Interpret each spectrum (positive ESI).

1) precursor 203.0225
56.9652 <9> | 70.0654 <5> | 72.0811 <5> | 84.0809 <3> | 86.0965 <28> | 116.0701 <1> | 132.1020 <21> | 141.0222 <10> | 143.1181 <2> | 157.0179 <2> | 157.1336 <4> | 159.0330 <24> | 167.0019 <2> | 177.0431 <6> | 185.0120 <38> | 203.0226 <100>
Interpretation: Probably not a sample metabolite as such: calcium adduct ion, CaC6H11O5+. Confidence 0.80. RT = 42 s

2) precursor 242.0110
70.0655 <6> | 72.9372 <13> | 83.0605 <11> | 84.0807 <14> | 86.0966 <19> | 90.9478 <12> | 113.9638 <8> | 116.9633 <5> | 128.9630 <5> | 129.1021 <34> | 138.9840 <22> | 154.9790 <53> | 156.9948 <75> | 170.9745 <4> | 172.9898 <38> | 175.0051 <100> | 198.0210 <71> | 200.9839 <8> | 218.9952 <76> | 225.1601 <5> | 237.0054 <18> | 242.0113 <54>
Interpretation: Probably not a sample metabolite as such: iron adduct ion, FeC8H12NO4+. Confidence 0.77. RT = 43 s

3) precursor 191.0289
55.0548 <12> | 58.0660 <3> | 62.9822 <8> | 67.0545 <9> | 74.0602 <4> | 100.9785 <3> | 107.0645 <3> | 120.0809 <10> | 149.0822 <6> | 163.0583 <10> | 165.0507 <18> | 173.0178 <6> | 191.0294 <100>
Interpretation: Mass differences fit H2O to 173.0178. RT = 44 s

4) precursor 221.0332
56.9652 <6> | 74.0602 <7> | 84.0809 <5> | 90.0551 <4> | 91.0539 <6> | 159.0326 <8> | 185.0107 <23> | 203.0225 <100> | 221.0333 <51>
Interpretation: Likely metal adduct ion. Confidence 0.81. RT = 44 s

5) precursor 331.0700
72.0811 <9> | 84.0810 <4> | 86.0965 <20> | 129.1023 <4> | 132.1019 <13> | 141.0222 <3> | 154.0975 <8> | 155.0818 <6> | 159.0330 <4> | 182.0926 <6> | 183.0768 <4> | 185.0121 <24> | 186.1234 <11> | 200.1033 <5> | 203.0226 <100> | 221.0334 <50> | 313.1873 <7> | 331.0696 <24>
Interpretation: Mass differences fit C6H10O4 to 185.0121. Small ions: 155.0818 C7H11N2O2+, 154.0975 C7H12N3O+, 86.0965 C5H12N+, 72.0811 C4H10N+. Often a marker: 86.0965 (leucine or isoleucine immonium); isomers are possible. RT = 45 s

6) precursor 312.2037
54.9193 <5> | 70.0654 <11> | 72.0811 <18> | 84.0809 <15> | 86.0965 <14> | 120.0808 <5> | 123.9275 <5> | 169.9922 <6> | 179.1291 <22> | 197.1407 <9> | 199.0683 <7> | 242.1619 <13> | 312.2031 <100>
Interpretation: Small ions: 120.0808 C8H10N+, 86.0965 C5H12N+, 84.0809 C5H10N+, 72.0811 C4H10N+, 70.0654 C4H8N+. Often a marker: 120.0808 (phenylalanine immonium), 86.0965 (leucine or isoleucine immonium), 84.0809 (lysine or pipecolate immonium); isomers are possible. RT = 46 s

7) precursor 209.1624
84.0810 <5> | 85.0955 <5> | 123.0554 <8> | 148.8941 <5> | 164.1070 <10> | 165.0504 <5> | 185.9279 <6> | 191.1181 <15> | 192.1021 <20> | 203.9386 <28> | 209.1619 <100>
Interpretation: The ion is C10H22N2NaO+. This ion alone may not settle the call. RT = 52 s

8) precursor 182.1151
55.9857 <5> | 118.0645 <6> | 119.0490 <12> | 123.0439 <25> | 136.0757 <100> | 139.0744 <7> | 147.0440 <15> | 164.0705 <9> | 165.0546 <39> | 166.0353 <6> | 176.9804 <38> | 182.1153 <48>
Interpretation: Best ion formula, uncertain: C8H17NNaO2+. Some main peaks are unassigned, so the spectrum may be mixed. RT = 54 s

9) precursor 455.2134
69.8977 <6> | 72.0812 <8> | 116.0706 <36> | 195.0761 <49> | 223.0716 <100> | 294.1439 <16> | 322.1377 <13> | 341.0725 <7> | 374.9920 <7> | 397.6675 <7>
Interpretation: Small ions: 116.0706 C5H10NO2+, 72.0812 C4H10N+. Tentative formulas, best first: C20H31N4O8+ (73% of fragment height). RT = 54 s

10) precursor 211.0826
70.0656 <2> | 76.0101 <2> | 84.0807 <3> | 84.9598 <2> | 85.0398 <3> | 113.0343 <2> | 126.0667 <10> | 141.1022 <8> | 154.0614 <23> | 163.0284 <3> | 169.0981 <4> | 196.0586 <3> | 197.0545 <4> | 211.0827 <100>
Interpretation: [M+H]+ of C8H10N4O3, probably 1,3,7-trimethyluric acid, Cn1c(=O)c2c(nc(O)n2C)n(C)c1=O. Likely class: Imidazopyrimidines. Confidence 0.71. RT = 66 s.
Structure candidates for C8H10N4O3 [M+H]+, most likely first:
1,3,7-trimethyluric acid, Cn1c(=O)c2c(nc(O)n2C)n(C)c1=O, p=71%
1,3,9-trimethyluric acid, Cn1c(=O)c2[nH]c(=O)n(C)c2n(C)c1=O, p=6%
1,7,9-trimethyl-3H-purine-2,6,8-trione, Cn1c(=O)[nH]c2c(c1=O)n(C)c(=O)n2C, p=6%
none of these, p=17%
Peak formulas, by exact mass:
70.0656 = C4H8N+ (loss of C4H3N3O3)
84.0807 = C5H10N+ (loss of C3HN3O3)
85.0398 = C3H5N2O+ (loss of C5H6N2O2)
113.0343 = C4H5N2O2+ (loss of C4H6N2O)
126.0667 = C5H8N3O+ (loss of C3H3NO2)
154.0614 = C6H8N3O2+ (loss of C2H3NO)
196.0586 = C7H8N4O3+•
211.0827 = C8H11N4O3+ precursor

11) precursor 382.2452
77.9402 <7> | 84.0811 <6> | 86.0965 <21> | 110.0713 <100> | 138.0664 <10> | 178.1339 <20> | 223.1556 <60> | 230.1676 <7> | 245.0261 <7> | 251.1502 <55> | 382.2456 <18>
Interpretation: [M+H]+ of C18H31N5O4; a weak lead is CCC(C)C(NC(=O)C(NC(=O)C(N)Cc1cnc[nH]1)C(C)CC)C(=O)O or something close to it. Likely class: Polypeptides. Confidence 0.52. RT = 86 s.
Structure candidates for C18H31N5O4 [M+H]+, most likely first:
CC(C)CC(NC(=O)C(CC(C)C)NC(=O)C(N)Cc1cnc[nH]1)C(=O)O, p=16%
CCC(C)C(NC(=O)C(CC(C)C)NC(=O)C(N)Cc1cnc[nH]1)C(=O)O, p=8%
CCC(C)C(NC(=O)C(NC(=O)C(N)Cc1cnc[nH]1)C(C)CC)C(=O)O, p=8%
CCC(C)C(NC(=O)C(N)Cc1cnc[nH]1)C(=O)NC(CC(C)C)C(=O)O, p=6%
none of these, p=62%
Peak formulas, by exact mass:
84.0811 = C5H10N+
86.0965 = C5H12N+
110.0713 = C5H8N3+
138.0664 = C6H8N3O+
178.1339 = C10H16N3+
223.1556 = C11H19N4O+ (loss of C7H13NO3)
251.1502 = C12H19N4O2+ (loss of C6H13NO2)
382.2456 = C18H32N5O4+ precursor

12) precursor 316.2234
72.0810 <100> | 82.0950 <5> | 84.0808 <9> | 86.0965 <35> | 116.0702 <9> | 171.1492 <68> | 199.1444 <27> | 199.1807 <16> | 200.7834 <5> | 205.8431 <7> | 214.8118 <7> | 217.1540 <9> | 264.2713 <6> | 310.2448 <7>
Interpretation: [M+H]+ of C15H29N3O4; a weak lead is CC(C)C(N)C(=O)NC(C(=O)NC(C(=O)O)C(C)C)C(C)C or something close to it. Likely class: Polypeptides. Confidence 0.70. RT = 100 s.
Structure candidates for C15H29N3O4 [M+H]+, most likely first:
CC(C)C(N)C(=O)NC(C(=O)NC(C(=O)O)C(C)C)C(C)C, p=70%
none of these, p=30%
Peak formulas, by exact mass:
72.0810 = C4H10N+
84.0808 = C5H10N+
86.0965 = C5H12N+
116.0702 = C5H10NO2+
171.1492 = C9H19N2O+ (loss of C6H11NO3)
199.1444 = C10H19N2O2+ (loss of C5H11NO2)
199.1807 = C11H23N2O+ (loss of C4H7NO3)
217.1540 = C10H21N2O3+ (loss of C5H9NO)

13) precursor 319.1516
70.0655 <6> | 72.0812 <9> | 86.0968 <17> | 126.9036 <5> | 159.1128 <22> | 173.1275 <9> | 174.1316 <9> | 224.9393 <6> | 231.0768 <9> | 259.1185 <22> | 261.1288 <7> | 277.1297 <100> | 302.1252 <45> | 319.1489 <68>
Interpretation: Mass differences fit NH3 to 302.1252. Tentative formulas, best first: C14H19N6O3+ (80% of fragment height); C14H27N2O2S2+ (74% of fragment height). Top candidate: [M+H]+ of C14H18N6O3. Assuming C14H19N6O3+: fragments: 302.1252 C14H16N5O3+, 277.1297 C13H17N4O3+, 259.1185 C13H15N4O2+, 231.0768 C12H11N2O3+, 159.1128 C7H15N2O2+, 86.0968 C5H12N+, 72.0812 C4H10N+, 70.0655 C4H8N+. RT = 108 s

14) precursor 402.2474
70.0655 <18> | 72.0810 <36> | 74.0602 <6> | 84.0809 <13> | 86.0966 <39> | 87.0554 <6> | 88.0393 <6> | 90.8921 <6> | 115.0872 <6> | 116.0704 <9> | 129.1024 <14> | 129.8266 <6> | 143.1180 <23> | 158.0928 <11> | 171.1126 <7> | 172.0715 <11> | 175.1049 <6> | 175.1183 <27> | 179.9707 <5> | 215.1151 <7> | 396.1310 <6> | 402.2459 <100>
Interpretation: [M+H]+ of C16H31N7O5; a weak lead is asparagylisoleucylarginine, CCC(C)C(NC(=O)C(N)CC(N)=O)C(=O)NC(CCCN=C(N)N)C(=O)O or something close to it. Likely class: Polypeptides. Confidence 0.51. RT = 123 s.
Peak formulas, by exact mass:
70.0655 = C4H8N+
72.0810 = C4H10N+
74.0602 = C3H8NO+
84.0809 = C5H10N+
86.0966 = C5H12N+
87.0554 = C3H7N2O+
88.0393 = C3H6NO2+
115.0872 = C5H11N2O+
116.0704 = C5H10NO2+
129.1024 = C6H13N2O+
143.1180 = C7H15N2O+
158.0928 = C6H12N3O2+
171.1126 = C8H15N2O2+
172.0715 = C6H10N3O3+
175.1183 = C6H15N4O2+
402.2459 = C16H32N7O5+ precursor

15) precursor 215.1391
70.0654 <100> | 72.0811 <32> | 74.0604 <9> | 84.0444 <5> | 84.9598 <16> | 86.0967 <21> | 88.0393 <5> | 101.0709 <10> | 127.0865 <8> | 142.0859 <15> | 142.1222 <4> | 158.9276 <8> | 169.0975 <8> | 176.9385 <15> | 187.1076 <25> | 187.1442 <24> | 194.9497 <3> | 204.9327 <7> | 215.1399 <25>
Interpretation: C10H19N2O3+; most likely C10H18N2O3 as [M+H]+. No structure assigned. Likely class: Carboxylic acids and derivatives. Confidence 0.89. RT = 123 s.
Structure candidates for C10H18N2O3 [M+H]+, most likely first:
H-Pro-Val-OH, CC(C)C(NC(=O)C1CCCN1)C(=O)O, p=13%
none of these, p=87%
Peak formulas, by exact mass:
70.0654 = C4H8N+ (loss of C6H11NO3)
72.0811 = C4H10N+ (loss of C6H9NO3)
74.0604 = C3H8NO+ (loss of C7H11NO2)
84.0444 = C4H6NO+ (loss of C6H13NO2)
86.0967 = C5H12N+ (loss of C5H7NO3)
88.0393 = C3H6NO2+ (loss of C7H13NO)
101.0709 = C4H9N2O+ (loss of C6H10O2)
127.0865 = C6H11N2O+ (loss of C4H8O2)
142.0859 = C7H12NO2+ (loss of C3H7NO)
169.0975 = C8H13N2O2+ (loss of C2H6O)
187.1076 = C8H15N2O3+ (loss of C2H4)
187.1442 = C9H19N2O2+ (loss of CO)
215.1399 = C10H19N2O3+ precursor

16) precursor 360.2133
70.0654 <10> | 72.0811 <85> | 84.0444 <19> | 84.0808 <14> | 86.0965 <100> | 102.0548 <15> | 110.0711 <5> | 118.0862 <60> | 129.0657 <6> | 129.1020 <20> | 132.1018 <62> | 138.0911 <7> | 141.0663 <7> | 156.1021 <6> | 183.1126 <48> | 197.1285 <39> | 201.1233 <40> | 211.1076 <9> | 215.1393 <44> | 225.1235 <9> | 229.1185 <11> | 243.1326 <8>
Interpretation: [M+H]+ of C16H29N3O6; a weak lead is Glu-Ile-Val, CCC(C)C(NC(=O)C(N)CCC(=O)O)C(=O)NC(C(=O)O)C(C)C or something close to it. Likely class: Polypeptides. Confidence 0.51. RT = 124 s.
Structure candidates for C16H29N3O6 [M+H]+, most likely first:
Glu-Ile-Val, CCC(C)C(NC(=O)C(N)CCC(=O)O)C(=O)NC(C(=O)O)C(C)C, p=34%
Glu-Leu-Val, CC(C)CC(NC(=O)C(N)CCC(=O)O)C(=O)NC(C(=O)O)C(C)C, p=9%
none of these, p=57%
Peak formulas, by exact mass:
70.0654 = C4H8N+
72.0811 = C4H10N+
84.0444 = C4H6NO+
84.0808 = C5H10N+
86.0965 = C5H12N+
102.0548 = C4H8NO2+
110.0711 = C5H8N3+
118.0862 = C5H12NO2+
129.0657 = C5H9N2O2+
129.1020 = C6H13N2O+
132.1018 = C6H14NO2+
138.0911 = C8H12NO+
141.0663 = C6H9N2O2+
156.1021 = C8H14NO2+
183.1126 = C9H15N2O2+ (loss of C7H15NO4)
197.1285 = C10H17N2O2+ (loss of C6H13NO4)
201.1233 = C9H17N2O3+ (loss of C7H13NO3)
211.1076 = C10H15N2O3+ (loss of C6H15NO3)
215.1393 = C10H19N2O3+ (loss of C6H11NO3)
225.1235 = C11H17N2O3+ (loss of C5H13NO3)
229.1185 = C10H17N2O4+ (loss of C6H13NO2)

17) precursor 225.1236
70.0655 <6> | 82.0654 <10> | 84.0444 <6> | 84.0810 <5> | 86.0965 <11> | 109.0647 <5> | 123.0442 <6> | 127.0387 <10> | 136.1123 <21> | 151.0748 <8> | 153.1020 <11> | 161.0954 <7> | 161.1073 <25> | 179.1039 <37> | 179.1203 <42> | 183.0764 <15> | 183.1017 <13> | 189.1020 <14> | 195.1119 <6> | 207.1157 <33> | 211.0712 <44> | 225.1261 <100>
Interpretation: Mass differences fit 2 H2O to 189.1020, C3H6 to 183.0764, CH2O2 + H2O to 161.1073. Small ions: 161.1073 C10H13N2+, 153.1020 C8H13N2O+, 136.1123 C9H14N+, 127.0387 C6H7O3+, 123.0442 C7H7O2+, 109.0647 C7H9O+, 86.0965 C5H12N+, 84.0810 C5H10N+, 84.0444 C4H6NO+, 82.0654 C5H8N+, 70.0655 C4H8N+. Often a marker: 86.0965 (leucine or isoleucine immonium); isomers are possible. RT = 124 s

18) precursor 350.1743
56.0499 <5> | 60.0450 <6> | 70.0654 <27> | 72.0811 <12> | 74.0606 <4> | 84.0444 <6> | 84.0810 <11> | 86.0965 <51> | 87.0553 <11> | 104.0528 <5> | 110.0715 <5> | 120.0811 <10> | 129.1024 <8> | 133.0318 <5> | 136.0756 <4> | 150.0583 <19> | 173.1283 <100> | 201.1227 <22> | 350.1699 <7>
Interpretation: C14H28N3O5S+; most likely C14H27N3O5S as [M+H]+. No structure assigned. Likely class: Carboxylic acids and derivatives. Confidence 1.00. RT = 126 s.
Structure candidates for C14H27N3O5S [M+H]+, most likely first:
Ser-Ile-Met, CCC(C)C(NC(=O)C(N)CO)C(=O)NC(CCSC)C(=O)O, p=30%
Ser-Leu-Met, CSCCC(NC(=O)C(CC(C)C)NC(=O)C(N)CO)C(=O)O, p=16%
none of these, p=54%
Peak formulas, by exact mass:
56.0499 = C3H6N+
60.0450 = C2H6NO+
70.0654 = C4H8N+
72.0811 = C4H10N+
84.0444 = C4H6NO+
84.0810 = C5H10N+
86.0965 = C5H12N+
87.0553 = C3H7N2O+
104.0528 = C4H10NS+
110.0715 = C5H8N3+
120.0811 = C8H10N+
129.1024 = C6H13N2O+
133.0318 = C5H9O2S+
136.0756 = C8H10NO+
150.0583 = C5H12NO2S+
173.1283 = C8H17N2O2+ (loss of C6H11NO3S)
201.1227 = C9H17N2O3+ (loss of C5H11NO2S)

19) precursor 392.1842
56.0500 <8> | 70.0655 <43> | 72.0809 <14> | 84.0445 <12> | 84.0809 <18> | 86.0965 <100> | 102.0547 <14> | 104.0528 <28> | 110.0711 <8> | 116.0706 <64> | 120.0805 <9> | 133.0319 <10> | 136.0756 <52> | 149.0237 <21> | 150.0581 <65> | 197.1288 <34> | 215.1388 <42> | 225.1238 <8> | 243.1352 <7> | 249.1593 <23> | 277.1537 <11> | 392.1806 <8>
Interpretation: [M+H]+ of C16H29N3O6S; a weak lead is Glu-Leu-Met, CSCCC(NC(=O)C(CC(C)C)NC(=O)C(N)CCC(=O)O)C(=O)O or something close to it. Likely class: Polypeptides. Confidence 0.52. RT = 127 s.
Structure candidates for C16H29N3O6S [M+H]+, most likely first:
Glu-Leu-Met, CSCCC(NC(=O)C(CC(C)C)NC(=O)C(N)CCC(=O)O)C(=O)O, p=41%
none of these, p=59%
Peak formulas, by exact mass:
56.0500 = C3H6N+
70.0655 = C4H8N+
72.0809 = C4H10N+
84.0445 = C4H6NO+
84.0809 = C5H10N+
86.0965 = C5H12N+
102.0547 = C4H8NO2+
104.0528 = C4H10NS+
110.0711 = C5H8N3+
116.0706 = C5H10NO2+
120.0805 = C8H10N+
133.0319 = C5H9O2S+
136.0756 = C8H10NO+
149.0237 = C8H5O3+
150.0581 = C5H12NO2S+
197.1288 = C10H17N2O2+ (loss of C6H13NO4S)
215.1388 = C10H19N2O3+ (loss of C6H11NO3S)
225.1238 = C11H17N2O3+ (loss of C5H13NO3S)
249.1593 = C14H21N2O2+ (loss of C2H9NO4S)
392.1806 = C16H30N3O6S+ precursor

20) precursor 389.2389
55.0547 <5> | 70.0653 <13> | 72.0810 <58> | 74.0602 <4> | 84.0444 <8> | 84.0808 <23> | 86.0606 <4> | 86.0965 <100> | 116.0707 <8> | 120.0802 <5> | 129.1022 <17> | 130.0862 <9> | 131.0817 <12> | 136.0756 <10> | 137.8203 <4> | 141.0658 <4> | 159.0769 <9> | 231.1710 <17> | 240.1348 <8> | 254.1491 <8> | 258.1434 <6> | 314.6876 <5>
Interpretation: C17H33N4O6+; most likely C17H32N4O6 as [M+H]+. No structure assigned. Confidence 0.83. RT = 128 s.
Peak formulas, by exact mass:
55.0547 = C4H7+
70.0653 = C4H8N+
72.0810 = C4H10N+
74.0602 = C3H8NO+
84.0444 = C4H6NO+
84.0808 = C5H10N+
86.0965 = C5H12N+
116.0707 = C5H10NO2+
120.0802 = C8H10N+
129.1022 = C6H13N2O+
130.0862 = C6H12NO2+
131.0817 = C5H11N2O2+
136.0756 = C8H10NO+
141.0658 = C6H9N2O2+
159.0769 = C6H11N2O3+
231.1710 = C11H23N2O3+ (loss of C6H10N2O3)
240.1348 = C11H18N3O3+ (loss of C6H15NO3)
254.1491 = C12H20N3O3+ (loss of C5H13NO3)

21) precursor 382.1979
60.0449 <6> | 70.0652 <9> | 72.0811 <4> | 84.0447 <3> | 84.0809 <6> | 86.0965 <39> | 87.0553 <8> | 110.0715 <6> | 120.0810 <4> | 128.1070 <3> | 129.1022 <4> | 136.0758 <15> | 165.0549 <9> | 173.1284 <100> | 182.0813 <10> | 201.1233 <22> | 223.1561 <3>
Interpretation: C18H28N3O6+; most likely C18H27N3O6 as [M+H]+. No structure assigned. Likely class: Polypeptides. Confidence 1.00. RT = 130 s.
Structure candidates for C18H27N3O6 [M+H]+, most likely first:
Ser-Leu-Tyr, CC(C)CC(NC(=O)C(N)CO)C(=O)NC(Cc1ccc(O)cc1)C(=O)O, p=30%
Ser-Ile-Tyr, CCC(C)C(NC(=O)C(N)CO)C(=O)NC(Cc1ccc(O)cc1)C(=O)O, p=12%
none of these, p=58%
Peak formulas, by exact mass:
60.0449 = C2H6NO+
70.0652 = C4H8N+
84.0809 = C5H10N+
86.0965 = C5H12N+
87.0553 = C3H7N2O+
110.0715 = C5H8N3+
120.0810 = C8H10N+
129.1022 = C6H13N2O+
136.0758 = C8H10NO+
165.0549 = C9H9O3+
173.1284 = C8H17N2O2+
182.0813 = C9H12NO3+
201.1233 = C9H17N2O3+ (loss of C9H11NO3)

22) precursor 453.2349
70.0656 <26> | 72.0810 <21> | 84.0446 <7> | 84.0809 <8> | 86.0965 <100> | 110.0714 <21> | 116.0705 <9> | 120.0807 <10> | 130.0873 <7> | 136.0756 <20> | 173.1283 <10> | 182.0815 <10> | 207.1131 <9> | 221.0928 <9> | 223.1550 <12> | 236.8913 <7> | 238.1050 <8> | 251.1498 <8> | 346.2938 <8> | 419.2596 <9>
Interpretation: Small ions: 173.1283 C8H17N2O2+, 136.0756 C8H10NO+, 120.0807 C8H10N+, 116.0705 C5H10NO2+, 110.0714 C5H8N3+, 86.0965 C5H12N+, 84.0809 C5H10N+, 84.0446 C4H6NO+, 72.0810 C4H10N+, 70.0656 C4H8N+. Often a marker: 136.0756 (tyrosine immonium), 110.0714 (histidine immonium), 86.0965 (leucine or isoleucine immonium); isomers are possible. RT = 131 s

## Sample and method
Organism: Homo sapiens
Acquired on: Q Exactive
Study design: Pilot metabolomics of people with rheumatoid arthritis on a diet intervention. Feces, blood plasma and blood serum were sampled before (day -14), at start (day 0) and after (day +14) the diet.
This injection: material: feces; treatment: Rox diet; time: 14 days after diet start; clinical group: rheumatoid arthritis
Title: Pilot Data - Human Rheumatoid arthritis
Keywords: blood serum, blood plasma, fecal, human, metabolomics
